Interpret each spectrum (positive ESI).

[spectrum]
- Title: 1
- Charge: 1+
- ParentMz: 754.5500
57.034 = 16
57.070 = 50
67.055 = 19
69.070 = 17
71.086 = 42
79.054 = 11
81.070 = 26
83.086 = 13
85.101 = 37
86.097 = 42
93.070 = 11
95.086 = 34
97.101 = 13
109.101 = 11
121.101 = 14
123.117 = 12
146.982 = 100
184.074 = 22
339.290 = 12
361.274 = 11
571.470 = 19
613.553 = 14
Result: Fragments with one fitting formula: 123.117 C9H15+, 121.101 C9H13+, 109.101 C8H13+, 97.101 C7H13+, 95.086 C7H11+, 93.070 C7H9+, 86.097 C5H12N+, 85.101 C6H13+, 83.086 C6H11+, 81.070 C6H9+, 79.054 C6H7+, 71.086 C5H11+, 69.070 C5H9+, 67.055 C5H7+, 57.070 C4H9+, 57.034 C3H5O+. RT = 5.8 min

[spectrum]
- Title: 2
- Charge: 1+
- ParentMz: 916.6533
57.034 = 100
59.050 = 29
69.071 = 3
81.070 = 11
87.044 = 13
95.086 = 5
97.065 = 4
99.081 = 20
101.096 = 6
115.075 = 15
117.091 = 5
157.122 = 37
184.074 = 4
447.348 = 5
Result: [M+NH4]+ of C46H90O16; a weak lead is CCCCCCCCC=CCCCCCCCC(=O)OCCOCCOCCOCCOCCOCCOCCOCCOCCOCCOCCOCCOCCOCCO or something close to it. A better scan would help confirm this. RT = 5.8 min.
Fragment ions: m/z 57.034 C3H5O+ | m/z 59.050 C3H7O+ | m/z 81.070 C6H9+ | m/z 87.044 C4H7O2+ | m/z 95.086 C7H11+ | m/z 99.081 C6H11O+ | m/z 101.096 C6H13O+ | m/z 115.075 C6H11O2+ | m/z 117.091 C6H13O2+ | m/z 157.122 C9H17O2+ | m/z 447.348 C28H47O4+
Structure candidates for C46H90O16 [M+NH4]+, most likely first: 64% CCCCCCCCC=CCCCCCCCC(=O)OCCOCCOCCOCCOCCOCCOCCOCCOCCOCCOCCOCCOCCOCCO | 36% none of these

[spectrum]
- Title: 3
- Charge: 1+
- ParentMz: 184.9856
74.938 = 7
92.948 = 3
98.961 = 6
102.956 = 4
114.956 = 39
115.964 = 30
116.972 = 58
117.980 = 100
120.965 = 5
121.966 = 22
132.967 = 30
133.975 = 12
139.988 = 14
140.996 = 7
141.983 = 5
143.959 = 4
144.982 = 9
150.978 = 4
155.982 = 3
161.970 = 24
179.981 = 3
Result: Likely inorganic or metal-containing ion. RT = 5.8 min

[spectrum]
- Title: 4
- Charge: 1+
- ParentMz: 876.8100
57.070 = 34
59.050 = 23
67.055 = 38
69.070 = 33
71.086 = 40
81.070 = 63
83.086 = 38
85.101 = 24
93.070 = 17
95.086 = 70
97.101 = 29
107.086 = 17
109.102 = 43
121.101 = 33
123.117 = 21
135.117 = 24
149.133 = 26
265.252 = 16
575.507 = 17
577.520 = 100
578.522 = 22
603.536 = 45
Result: Fragments with one fitting formula: 149.133 C11H17+, 135.117 C10H15+, 123.117 C9H15+, 121.101 C9H13+, 109.102 C8H13+, 107.086 C8H11+, 97.101 C7H13+, 95.086 C7H11+, 93.070 C7H9+, 85.101 C6H13+, 83.086 C6H11+, 81.070 C6H9+, 71.086 C5H11+, 69.070 C5H9+, 67.055 C5H7+, 59.050 C3H7O+, 57.070 C4H9+. RT = 6.5 min

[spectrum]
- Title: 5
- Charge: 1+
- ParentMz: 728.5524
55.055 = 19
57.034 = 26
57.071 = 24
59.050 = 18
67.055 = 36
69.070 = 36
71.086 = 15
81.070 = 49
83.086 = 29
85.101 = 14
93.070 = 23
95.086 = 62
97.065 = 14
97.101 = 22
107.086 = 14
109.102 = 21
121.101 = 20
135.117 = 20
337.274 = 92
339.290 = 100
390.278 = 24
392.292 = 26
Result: Fragments with one fitting formula: 135.117 C10H15+, 121.101 C9H13+, 109.102 C8H13+, 107.086 C8H11+, 97.101 C7H13+, 97.065 C6H9O+, 95.086 C7H11+, 93.070 C7H9+, 85.101 C6H13+, 83.086 C6H11+, 81.070 C6H9+, 71.086 C5H11+, 69.070 C5H9+, 67.055 C5H7+, 59.050 C3H7O+, 57.071 C4H9+, 57.034 C3H5O+, 55.055 C4H7+. Ranked ion formulas (unconfirmed): C37H78NO12+ (score 0.22, explains 100%). RT = 6.2 min

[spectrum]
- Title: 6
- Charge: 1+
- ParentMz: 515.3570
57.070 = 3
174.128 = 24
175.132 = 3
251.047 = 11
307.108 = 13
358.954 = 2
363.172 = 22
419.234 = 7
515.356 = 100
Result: The ion is C26H52NaO8+. This ion alone may not settle the call. RT = 5.7 min

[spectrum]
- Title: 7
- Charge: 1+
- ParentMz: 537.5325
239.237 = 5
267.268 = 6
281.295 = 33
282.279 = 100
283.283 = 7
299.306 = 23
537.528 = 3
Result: Likely N-[2-(hexadecanoylamino)ethyl]hexadecanamide, CCCCCCCCCCCCCCCC(=O)NCCNC(=O)CCCCCCCCCCCCCCC or a close isomer (C34H68N2O2, [M+H]+). Class: Fatty Acyls. RT = 6.2 min.
Fragment ions: m/z 239.237 C16H31O+ | m/z 267.268 C18H35O+ | m/z 281.295 C18H37N2+ | m/z 282.279 C18H36NO+ | m/z 299.306 C18H39N2O+
Structure candidates for C34H68N2O2 [M+H]+, most likely first: 72% N-[2-(hexadecanoylamino)ethyl]hexadecanamide, CCCCCCCCCCCCCCCC(=O)NCCNC(=O)CCCCCCCCCCCCCCC | 4% 2-hexyl-N-[2-(2-hexyldecanoylamino)ethyl]decanamide, CCCCCCCCC(CCCCCC)C(=O)NCCNC(=O)C(CCCCCC)CCCCCCCC | 24% none of these

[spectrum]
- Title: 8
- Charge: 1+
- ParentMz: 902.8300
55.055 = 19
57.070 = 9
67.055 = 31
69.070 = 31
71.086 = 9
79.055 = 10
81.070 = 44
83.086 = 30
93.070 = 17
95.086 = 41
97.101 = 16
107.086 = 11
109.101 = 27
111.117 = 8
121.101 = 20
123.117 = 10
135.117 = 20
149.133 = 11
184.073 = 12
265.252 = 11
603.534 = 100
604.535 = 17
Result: Fragments with one fitting formula: 149.133 C11H17+, 135.117 C10H15+, 123.117 C9H15+, 121.101 C9H13+, 111.117 C8H15+, 109.101 C8H13+, 107.086 C8H11+, 97.101 C7H13+, 95.086 C7H11+, 93.070 C7H9+, 83.086 C6H11+, 81.070 C6H9+, 79.055 C6H7+, 71.086 C5H11+, 69.070 C5H9+, 67.055 C5H7+, 57.070 C4H9+, 55.055 C4H7+. RT = 6.0 min

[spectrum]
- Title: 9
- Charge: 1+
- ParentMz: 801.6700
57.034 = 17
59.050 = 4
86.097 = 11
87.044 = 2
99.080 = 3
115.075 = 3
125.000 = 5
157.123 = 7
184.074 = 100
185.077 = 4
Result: Fragments with one fitting formula: 157.123 C9H17O2+, 86.097 C5H12N+, 57.034 C3H5O+. RT = 5.6 min

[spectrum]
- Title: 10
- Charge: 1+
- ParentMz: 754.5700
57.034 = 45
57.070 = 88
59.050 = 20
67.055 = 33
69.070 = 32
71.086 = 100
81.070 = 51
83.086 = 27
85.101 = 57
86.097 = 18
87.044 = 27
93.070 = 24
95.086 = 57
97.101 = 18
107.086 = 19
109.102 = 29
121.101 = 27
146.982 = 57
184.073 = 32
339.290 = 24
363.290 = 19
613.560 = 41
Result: Ion formula probably C43H81NO7P+. Class: Glycerophospholipids. RT = 5.9 min.
Fragment ions: m/z 57.034 C3H5O+ | m/z 57.070 C4H9+ | m/z 59.050 C3H7O+ | m/z 67.055 C5H7+ | m/z 69.070 C5H9+ | m/z 71.086 C5H11+ | m/z 81.070 C6H9+ | m/z 83.086 C6H11+ | m/z 85.101 C6H13+ | m/z 86.097 C5H12N+ | m/z 87.044 C4H7O2+ | m/z 93.070 C7H9+ | m/z 95.086 C7H11+ | m/z 97.101 C7H13+ | m/z 107.086 C8H11+ | m/z 109.102 C8H13+ | m/z 121.101 C9H13+ | m/z 184.073 C5H15NO4P+ | m/z 339.290 C21H39O3+ | m/z 363.290 C23H39O3+

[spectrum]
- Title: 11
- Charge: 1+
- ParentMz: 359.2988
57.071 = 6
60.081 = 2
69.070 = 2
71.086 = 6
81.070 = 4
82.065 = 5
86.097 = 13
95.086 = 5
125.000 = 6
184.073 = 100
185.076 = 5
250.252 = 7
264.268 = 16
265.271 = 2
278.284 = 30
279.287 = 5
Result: Fragments with one fitting formula: 95.086 C7H11+, 86.097 C5H12N+, 82.065 C5H8N+, 71.086 C5H11+, 57.071 C4H9+. RT = 5.6 min

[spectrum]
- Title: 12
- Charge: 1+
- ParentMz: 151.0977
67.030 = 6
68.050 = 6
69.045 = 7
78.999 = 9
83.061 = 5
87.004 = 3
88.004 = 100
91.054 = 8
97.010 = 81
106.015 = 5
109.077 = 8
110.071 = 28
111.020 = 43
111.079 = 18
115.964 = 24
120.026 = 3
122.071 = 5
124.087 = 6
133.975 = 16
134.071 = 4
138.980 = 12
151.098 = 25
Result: The ion is C7H11N4+. A better scan would help confirm this. Much of the strong signal is not assigned to this ion. RT = 6.0 min

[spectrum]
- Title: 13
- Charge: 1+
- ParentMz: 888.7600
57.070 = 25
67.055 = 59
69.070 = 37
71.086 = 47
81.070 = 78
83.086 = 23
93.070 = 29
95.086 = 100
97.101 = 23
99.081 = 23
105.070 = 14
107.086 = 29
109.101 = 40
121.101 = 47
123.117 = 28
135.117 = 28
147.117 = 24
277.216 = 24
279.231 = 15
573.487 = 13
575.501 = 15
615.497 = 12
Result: C55H102NO7+; most likely C55H98O7 as [M+NH4]+. No structure assigned. Class: Glycerolipids. RT = 6.3 min.
Fragment ions: m/z 57.070 C4H9+ | m/z 67.055 C5H7+ | m/z 69.070 C5H9+ | m/z 71.086 C5H11+ | m/z 81.070 C6H9+ | m/z 83.086 C6H11+ | m/z 93.070 C7H9+ | m/z 95.086 C7H11+ | m/z 97.101 C7H13+ | m/z 99.081 C6H11O+ | m/z 105.070 C8H9+ | m/z 107.086 C8H11+ | m/z 109.101 C8H13+ | m/z 121.101 C9H13+ | m/z 123.117 C9H15+ | m/z 135.117 C10H15+ | m/z 147.117 C11H15+ | m/z 277.216 C18H29O2+ | m/z 279.231 C18H31O2+ | m/z 573.487 C37H65O4+ | m/z 615.497 C39H67O5+

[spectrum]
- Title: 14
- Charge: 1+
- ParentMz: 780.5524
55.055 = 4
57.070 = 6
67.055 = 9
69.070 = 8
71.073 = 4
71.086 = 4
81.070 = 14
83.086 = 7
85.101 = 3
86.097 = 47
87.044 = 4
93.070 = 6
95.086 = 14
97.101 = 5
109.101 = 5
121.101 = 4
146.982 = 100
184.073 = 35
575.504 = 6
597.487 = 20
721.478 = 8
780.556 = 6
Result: C42H80NNaO8P+; most likely C42H80NO8P as [M+Na]+. No structure assigned. Class: Glycerophospholipids. RT = 5.5 min.
Fragment ions: m/z 55.055 C4H7+ | m/z 57.070 C4H9+ | m/z 67.055 C5H7+ | m/z 69.070 C5H9+ | m/z 71.086 C5H11+ | m/z 81.070 C6H9+ | m/z 83.086 C6H11+ | m/z 86.097 C5H12N+ | m/z 93.070 C7H9+ | m/z 95.086 C7H11+ | m/z 97.101 C7H13+ | m/z 109.101 C8H13+ | m/z 146.982 C2H5NaO4P+ | m/z 721.478 C39H71NaO8P+ | m/z 780.556 C42H80NNaO8P+ (precursor)

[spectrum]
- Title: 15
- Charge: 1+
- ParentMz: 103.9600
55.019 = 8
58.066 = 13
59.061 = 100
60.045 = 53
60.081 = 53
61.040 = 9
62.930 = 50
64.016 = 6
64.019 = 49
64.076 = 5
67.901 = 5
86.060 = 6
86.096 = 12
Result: Not annotated. RT = 6.4 min

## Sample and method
MS platform: Q Exactive
This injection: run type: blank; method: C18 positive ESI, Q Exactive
Study: Amerindians UrbanizationGradient
Keywords: feces, urine, skin, urban
Repository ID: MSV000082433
